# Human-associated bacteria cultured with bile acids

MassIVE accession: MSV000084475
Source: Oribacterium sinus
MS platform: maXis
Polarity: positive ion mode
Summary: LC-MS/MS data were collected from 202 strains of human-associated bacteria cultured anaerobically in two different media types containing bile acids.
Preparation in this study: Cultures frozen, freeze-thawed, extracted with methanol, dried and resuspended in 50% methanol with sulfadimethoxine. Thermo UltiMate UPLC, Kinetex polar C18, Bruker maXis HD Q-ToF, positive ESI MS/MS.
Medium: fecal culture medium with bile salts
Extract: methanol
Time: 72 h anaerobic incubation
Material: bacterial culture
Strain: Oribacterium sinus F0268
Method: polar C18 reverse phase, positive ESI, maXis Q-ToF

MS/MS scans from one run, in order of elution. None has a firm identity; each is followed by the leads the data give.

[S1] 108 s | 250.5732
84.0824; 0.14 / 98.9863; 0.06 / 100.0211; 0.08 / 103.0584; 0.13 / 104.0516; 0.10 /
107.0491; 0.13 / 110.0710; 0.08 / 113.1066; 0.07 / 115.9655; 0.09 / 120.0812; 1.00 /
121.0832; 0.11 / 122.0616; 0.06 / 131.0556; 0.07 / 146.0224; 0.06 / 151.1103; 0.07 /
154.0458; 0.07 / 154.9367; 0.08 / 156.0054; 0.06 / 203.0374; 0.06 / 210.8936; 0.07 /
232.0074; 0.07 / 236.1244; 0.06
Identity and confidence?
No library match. No formula scored well.

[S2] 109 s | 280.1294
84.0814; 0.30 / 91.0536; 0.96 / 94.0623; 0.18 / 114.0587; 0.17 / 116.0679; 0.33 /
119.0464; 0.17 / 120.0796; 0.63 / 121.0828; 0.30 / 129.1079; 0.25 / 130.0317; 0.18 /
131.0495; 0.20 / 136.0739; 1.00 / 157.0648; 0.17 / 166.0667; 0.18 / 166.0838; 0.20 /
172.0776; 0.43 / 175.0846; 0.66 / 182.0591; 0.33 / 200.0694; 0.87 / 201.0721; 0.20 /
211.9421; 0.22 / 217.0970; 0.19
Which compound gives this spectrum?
Best ion formula, uncertain: C13H18N3O4+. This scan alone may not settle the call.

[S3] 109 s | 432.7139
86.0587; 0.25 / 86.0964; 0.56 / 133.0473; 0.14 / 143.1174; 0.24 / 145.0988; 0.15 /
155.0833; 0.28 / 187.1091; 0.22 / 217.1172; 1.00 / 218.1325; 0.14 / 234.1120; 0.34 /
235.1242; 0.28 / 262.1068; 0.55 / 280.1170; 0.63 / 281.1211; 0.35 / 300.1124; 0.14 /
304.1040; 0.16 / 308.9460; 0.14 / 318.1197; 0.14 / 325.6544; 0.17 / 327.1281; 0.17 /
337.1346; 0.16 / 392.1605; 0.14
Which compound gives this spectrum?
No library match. No formula scored well. Fragments with one fitting formula: 143.1174 C7H15N2O+, 86.0964 C5H12N+.

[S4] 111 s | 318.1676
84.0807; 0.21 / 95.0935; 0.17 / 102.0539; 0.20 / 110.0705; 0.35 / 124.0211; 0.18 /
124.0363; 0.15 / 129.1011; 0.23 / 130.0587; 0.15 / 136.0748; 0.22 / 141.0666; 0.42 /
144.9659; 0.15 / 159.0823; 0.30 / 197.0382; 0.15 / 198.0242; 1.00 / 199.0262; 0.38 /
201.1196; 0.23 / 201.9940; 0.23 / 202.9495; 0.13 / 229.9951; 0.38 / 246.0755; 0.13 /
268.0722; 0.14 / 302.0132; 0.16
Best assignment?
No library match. No formula scored well. Fragments with one fitting formula: 84.0807 C5H10N+.

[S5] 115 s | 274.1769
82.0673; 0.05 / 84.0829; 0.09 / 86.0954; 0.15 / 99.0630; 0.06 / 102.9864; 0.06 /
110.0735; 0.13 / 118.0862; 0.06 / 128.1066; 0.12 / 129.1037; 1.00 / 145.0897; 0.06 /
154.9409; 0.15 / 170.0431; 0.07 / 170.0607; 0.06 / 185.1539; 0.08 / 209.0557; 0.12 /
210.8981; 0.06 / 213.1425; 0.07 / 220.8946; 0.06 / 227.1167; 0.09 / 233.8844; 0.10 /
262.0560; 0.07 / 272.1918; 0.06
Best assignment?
Best ion formula, uncertain: C12H24N3O4+. This scan alone may not settle the call.

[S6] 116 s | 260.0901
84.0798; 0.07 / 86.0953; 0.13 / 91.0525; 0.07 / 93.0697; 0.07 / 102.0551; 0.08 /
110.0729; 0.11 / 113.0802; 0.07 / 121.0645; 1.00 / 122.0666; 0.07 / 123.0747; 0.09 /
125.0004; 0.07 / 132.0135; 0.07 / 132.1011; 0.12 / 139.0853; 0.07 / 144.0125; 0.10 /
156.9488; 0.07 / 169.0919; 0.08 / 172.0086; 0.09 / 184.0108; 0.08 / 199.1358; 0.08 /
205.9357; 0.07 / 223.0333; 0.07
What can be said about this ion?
Best ion formula, uncertain: C12H15NNaO4+. This scan alone may not settle the call.
Peak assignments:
  84.0798: C5H10N+
  86.0953: C5H12N+
  93.0697: C7H9+
  102.0551: C4H8NO2+
  121.0645: C8H9O+

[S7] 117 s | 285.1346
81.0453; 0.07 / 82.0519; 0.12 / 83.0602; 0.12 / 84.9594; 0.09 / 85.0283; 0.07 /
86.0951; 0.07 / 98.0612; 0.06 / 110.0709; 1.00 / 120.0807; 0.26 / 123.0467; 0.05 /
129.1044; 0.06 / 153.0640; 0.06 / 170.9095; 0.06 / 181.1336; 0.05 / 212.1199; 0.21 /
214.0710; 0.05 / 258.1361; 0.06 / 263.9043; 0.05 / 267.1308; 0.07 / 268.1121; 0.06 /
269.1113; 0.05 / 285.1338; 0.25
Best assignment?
Ion C15H17N4O2+, likely [M+H]+ of C15H16N4O2; structure open. Class: Carboxylic acids and derivatives.
Structure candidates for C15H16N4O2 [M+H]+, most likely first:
  CYCLO(-HIS-PHE), O=C1NC(Cc2cnc[nH]2)C(=O)NC1Cc1ccccc1 0.39
  not listed 0.61
Peak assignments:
  81.0453: C4H5N2+
  83.0602: C4H7N2+
  85.0283: C4H5O2+
  110.0709: C5H8N3+
  120.0807: C8H10N+
  285.1338: C15H17N4O2+ precursor

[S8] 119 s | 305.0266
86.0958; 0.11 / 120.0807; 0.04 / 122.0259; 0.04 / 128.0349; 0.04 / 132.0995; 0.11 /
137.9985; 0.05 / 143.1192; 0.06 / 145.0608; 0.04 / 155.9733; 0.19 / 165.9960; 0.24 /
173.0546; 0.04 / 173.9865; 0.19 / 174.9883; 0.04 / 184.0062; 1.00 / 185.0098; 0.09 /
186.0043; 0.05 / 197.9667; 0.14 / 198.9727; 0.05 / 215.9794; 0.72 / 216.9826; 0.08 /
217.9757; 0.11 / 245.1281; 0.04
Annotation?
Ion C10H13N2O5S2+, likely [M+H]+ of C10H12N2O5S2; structure open.

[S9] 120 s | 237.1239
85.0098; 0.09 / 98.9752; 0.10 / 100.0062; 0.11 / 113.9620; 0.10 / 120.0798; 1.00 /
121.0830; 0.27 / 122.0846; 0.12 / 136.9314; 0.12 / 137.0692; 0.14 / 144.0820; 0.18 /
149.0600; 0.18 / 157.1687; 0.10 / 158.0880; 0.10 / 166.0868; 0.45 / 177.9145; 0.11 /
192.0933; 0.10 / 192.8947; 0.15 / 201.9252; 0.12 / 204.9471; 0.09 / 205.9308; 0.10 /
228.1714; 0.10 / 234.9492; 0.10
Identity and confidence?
Best ion formula, uncertain: C12H17N2O3+. Class: Carboxylic acids and derivatives.
Structure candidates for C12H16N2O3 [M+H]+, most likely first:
  Ala-phe, CC(N)C(=O)NC(Cc1ccccc1)C(=O)O 0.17
  beta-Ala-Phe, NCCC(=O)NC(Cc1ccccc1)C(=O)O 0.09
  not listed 0.74
Peak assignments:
  120.0798: C8H10N+
  149.0600: C9H9O2+
  166.0868: C9H12NO2+

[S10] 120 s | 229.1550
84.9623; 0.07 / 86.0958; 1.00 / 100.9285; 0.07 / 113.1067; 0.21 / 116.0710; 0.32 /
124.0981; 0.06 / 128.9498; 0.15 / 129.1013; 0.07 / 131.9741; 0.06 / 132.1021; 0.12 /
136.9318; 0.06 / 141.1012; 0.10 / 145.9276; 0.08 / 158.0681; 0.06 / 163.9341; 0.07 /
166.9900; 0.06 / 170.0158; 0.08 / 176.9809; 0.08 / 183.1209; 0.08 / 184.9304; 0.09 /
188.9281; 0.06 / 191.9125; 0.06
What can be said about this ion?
Ion C11H21N2O3+, likely [M+H]+ of C11H20N2O3; structure open. Class: Carboxylic acids and derivatives.
Structure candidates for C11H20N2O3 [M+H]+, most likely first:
  Leucylproline, CC(C)CC(N)C(=O)N1CCCC1C(=O)O 0.20
  not listed 0.80
Peak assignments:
  86.0958: C5H12N+
  113.1067: C6H13N2+
  116.0710: C5H10NO2+
  129.1013: C6H13N2O+
  132.1021: C6H14NO2+
  141.1012: C7H13N2O+

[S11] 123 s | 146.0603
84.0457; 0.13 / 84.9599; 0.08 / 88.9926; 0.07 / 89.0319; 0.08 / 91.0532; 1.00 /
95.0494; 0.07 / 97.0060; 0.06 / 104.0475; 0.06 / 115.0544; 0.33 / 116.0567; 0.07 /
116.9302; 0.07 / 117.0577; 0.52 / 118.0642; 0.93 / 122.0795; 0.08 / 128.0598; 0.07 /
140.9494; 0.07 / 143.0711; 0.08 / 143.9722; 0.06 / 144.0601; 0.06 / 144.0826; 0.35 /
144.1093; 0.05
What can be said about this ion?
Ion formula C9H8NO+; adduct and structure open. Class: Indoles and derivatives. This scan alone may not settle the call.
Peak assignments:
  91.0532: C7H7+
  117.0577: C8H7N+•
  118.0642: C8H8N+

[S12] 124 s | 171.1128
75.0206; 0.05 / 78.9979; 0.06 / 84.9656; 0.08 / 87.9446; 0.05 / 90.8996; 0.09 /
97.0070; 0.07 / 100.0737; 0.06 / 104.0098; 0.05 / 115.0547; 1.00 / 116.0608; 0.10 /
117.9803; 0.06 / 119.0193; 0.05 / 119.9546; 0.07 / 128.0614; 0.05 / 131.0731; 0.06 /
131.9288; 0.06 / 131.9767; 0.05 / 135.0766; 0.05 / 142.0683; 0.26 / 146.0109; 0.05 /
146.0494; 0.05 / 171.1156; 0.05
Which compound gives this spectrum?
Best ion formula, uncertain: C8H15N2O2+. Some main peaks are unassigned, so the spectrum may be mixed.

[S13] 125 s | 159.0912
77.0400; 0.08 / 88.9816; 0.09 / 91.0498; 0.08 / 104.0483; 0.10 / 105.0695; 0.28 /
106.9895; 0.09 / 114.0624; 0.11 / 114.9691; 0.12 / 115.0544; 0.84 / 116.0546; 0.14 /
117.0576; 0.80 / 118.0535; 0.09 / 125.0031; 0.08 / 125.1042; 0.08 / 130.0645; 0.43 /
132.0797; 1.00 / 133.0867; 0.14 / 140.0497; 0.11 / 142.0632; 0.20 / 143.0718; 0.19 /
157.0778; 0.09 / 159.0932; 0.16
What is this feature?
Ion C10H11N2+, likely [M+H]+ of C10H10N2; structure open. Class: Indoles and derivatives. This scan alone may not settle the call.
Structure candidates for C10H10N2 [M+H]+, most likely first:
  1,2,3,4-tetrahydropyrrolo[2,3-b]indole, c1ccc2c3c([nH]c2c1)NCC3 0.35
  3-(aziridin-2-yl)-1H-indole, c1ccc2c(C3CN3)c[nH]c2c1 0.13
  2-(1H-indol-3-yl)ethanimine, N=CCc1c[nH]c2ccccc12 0.07
  not listed 0.45
Peak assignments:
  104.0483: C7H6N+
  105.0695: C8H9+
  115.0544: C9H7+
  117.0576: C8H7N+•
  130.0645: C9H8N+
  132.0797: C9H10N+
  143.0718: C10H9N+•
  159.0932: C10H11N2+ precursor

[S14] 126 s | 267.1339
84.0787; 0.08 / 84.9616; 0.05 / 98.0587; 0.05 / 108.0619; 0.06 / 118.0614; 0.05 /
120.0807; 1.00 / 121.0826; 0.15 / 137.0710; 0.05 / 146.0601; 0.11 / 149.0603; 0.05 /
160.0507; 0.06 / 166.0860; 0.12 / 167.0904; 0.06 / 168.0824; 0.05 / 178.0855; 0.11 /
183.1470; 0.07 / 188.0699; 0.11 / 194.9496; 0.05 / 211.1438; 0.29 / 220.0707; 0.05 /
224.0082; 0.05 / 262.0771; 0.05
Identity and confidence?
Best ion formula, uncertain: C13H19N2O4+. Class: Carboxylic acids and derivatives.
Peak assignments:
  120.0807: C8H10N+
  137.0710: C7H9N2O+
  146.0601: C9H8NO+
  149.0603: C9H9O2+
  166.0860: C9H12NO2+
  178.0855: C10H12NO2+
  188.0699: C11H10NO2+
  211.1438: C11H19N2O2+

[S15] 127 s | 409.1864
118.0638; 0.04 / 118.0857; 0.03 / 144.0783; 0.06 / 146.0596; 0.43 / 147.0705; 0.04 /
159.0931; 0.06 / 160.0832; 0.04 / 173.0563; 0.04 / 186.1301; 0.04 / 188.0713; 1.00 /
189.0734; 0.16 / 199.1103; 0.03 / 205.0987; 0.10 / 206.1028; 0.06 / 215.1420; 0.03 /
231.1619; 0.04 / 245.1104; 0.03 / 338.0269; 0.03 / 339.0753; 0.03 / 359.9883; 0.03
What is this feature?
Ion formula C22H25N4O4+; adduct and structure open. This scan alone may not settle the call.

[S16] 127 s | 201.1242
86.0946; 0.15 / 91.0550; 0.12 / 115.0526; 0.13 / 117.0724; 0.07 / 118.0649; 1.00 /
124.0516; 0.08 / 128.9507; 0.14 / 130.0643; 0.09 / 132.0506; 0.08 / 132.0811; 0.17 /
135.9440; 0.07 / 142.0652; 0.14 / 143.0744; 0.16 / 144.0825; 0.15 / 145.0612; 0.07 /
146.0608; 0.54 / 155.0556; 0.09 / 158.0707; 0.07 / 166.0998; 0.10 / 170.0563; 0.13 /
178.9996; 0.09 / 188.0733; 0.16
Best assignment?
Best ion formula, uncertain: C9H17N2O3+. This scan alone may not settle the call. Some main peaks are unassigned, so the spectrum may be mixed.

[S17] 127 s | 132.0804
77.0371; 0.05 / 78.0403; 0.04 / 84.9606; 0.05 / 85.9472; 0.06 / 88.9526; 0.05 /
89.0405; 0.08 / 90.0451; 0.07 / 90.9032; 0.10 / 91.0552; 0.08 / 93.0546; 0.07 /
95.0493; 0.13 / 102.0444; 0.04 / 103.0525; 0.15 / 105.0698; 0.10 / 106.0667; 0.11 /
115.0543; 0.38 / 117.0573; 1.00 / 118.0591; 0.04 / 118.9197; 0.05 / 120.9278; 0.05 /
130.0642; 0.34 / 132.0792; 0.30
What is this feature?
Ion formula C9H10N+; adduct and structure open. This scan alone may not settle the call.
Peak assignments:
  105.0698: C8H9+
  115.0543: C9H7+
  117.0573: C8H7N+•
  132.0792: C9H10N+ precursor

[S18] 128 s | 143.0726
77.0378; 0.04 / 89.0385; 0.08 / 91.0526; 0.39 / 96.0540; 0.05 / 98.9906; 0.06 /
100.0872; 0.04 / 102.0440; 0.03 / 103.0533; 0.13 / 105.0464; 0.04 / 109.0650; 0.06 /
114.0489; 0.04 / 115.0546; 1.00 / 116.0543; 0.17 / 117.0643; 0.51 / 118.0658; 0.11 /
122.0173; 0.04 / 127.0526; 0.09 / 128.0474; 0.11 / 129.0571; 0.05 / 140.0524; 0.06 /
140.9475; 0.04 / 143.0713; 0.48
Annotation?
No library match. No formula scored well. Fragments with one fitting formula: 89.0385 C7H5+.

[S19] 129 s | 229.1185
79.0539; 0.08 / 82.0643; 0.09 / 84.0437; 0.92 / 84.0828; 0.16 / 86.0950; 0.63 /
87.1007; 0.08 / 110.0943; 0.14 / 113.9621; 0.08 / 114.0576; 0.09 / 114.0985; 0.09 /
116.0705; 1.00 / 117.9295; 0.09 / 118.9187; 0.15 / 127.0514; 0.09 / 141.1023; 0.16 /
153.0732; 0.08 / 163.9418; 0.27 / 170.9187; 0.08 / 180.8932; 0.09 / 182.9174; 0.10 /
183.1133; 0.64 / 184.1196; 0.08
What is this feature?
Ion C10H17N2O4+, likely [M+H]+ of C10H16N2O4; structure open. Class: Carboxylic acids and derivatives.
Peak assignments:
  79.0539: C6H7+
  82.0643: C5H8N+
  84.0437: C4H6NO+
  116.0705: C5H10NO2+
  141.1023: C7H13N2O+
  183.1133: C9H15N2O2+

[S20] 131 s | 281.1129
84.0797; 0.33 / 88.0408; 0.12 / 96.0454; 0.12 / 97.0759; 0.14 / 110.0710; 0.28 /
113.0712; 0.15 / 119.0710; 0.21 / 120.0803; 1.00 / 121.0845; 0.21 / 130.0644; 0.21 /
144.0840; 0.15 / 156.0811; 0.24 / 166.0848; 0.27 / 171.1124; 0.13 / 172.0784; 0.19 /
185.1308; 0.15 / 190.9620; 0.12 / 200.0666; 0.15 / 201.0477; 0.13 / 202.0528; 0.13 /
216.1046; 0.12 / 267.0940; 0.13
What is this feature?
Ion formula C13H17N2O5+; adduct and structure open. This scan alone may not settle the call.

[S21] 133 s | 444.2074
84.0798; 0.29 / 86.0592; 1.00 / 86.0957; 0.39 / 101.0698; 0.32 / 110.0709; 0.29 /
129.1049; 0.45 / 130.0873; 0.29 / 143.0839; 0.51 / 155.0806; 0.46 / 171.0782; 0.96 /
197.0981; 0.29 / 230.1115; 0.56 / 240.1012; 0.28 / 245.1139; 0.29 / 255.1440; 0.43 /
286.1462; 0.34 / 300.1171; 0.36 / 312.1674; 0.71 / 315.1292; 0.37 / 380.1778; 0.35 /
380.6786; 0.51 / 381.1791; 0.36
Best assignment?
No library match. No formula scored well. Fragments with one fitting formula: 110.0709 C5H8N3+.

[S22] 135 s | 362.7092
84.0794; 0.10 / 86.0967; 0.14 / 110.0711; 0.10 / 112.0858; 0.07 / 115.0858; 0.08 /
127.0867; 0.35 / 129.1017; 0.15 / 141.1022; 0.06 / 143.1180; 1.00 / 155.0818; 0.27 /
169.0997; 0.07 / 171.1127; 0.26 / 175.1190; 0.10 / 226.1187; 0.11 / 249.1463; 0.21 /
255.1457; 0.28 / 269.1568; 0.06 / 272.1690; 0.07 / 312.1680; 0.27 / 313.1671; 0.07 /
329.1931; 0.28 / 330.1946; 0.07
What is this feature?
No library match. No formula scored well. Fragments with one fitting formula: 143.1180 C7H15N2O+, 141.1022 C7H13N2O+, 129.1017 C6H13N2O+, 127.0867 C6H11N2O+, 110.0711 C5H8N3+, 86.0967 C5H12N+.
